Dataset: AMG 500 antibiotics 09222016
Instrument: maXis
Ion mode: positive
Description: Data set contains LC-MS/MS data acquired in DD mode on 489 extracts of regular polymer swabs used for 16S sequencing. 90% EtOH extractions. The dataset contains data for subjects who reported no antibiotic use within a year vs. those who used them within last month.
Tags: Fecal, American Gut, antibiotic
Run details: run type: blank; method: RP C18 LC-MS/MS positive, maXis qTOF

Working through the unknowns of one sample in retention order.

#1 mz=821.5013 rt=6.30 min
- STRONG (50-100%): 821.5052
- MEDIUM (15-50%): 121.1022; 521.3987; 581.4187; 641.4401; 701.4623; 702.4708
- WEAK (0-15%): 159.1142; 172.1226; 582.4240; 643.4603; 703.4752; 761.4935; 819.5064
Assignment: Precursor loses C6H12O6 to 641.4401.

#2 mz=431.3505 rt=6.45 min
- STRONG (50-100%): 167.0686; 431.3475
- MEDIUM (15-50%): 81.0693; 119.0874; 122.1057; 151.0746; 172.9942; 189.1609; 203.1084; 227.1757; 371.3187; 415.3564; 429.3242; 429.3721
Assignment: By mass alone: 81.0693 C6H9+.

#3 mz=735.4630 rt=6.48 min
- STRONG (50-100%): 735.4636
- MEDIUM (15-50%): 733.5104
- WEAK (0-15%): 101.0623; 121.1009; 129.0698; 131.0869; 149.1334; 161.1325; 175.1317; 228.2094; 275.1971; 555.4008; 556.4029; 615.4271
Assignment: Precursor loses C6H12O6 to 555.4008. By mass alone: 161.1325 C12H17+, 149.1334 C11H17+, 129.0698 C10H9+, 121.1009 C9H13+.

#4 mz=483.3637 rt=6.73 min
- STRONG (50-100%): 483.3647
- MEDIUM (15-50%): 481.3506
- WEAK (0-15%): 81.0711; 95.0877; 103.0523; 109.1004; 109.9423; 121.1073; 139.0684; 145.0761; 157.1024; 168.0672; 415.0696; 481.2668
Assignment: Ion formula probably C26H52NaO6+. Another ion of the same compound would help confirm this.

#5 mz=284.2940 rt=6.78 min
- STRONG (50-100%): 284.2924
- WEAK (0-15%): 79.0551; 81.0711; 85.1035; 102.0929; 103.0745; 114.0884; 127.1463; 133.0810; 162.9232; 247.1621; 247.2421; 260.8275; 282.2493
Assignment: By mass alone: 79.0551 C6H7+.

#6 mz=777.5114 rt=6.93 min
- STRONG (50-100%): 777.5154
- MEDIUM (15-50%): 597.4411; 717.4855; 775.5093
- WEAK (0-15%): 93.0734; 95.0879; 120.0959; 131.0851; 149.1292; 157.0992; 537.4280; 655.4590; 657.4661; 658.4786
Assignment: By mass alone: 131.0851 C10H11+.

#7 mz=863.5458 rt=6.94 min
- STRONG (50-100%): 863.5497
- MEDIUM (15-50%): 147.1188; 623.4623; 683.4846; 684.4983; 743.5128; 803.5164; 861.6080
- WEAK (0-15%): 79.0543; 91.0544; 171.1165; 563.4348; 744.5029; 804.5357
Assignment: Precursor loses C6H12O6 to 683.4846. By mass alone: 171.1165 C13H15+, 91.0544 C7H7+, 79.0543 C6H7+. Often a marker: 91.0544 (benzyl or tropylium); isomers are possible.

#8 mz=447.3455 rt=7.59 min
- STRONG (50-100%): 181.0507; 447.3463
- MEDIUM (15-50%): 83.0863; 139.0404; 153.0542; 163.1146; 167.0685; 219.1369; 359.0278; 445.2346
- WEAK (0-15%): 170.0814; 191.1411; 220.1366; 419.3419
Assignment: Ion formula probably C28H47O4+. A better scan would help confirm this.
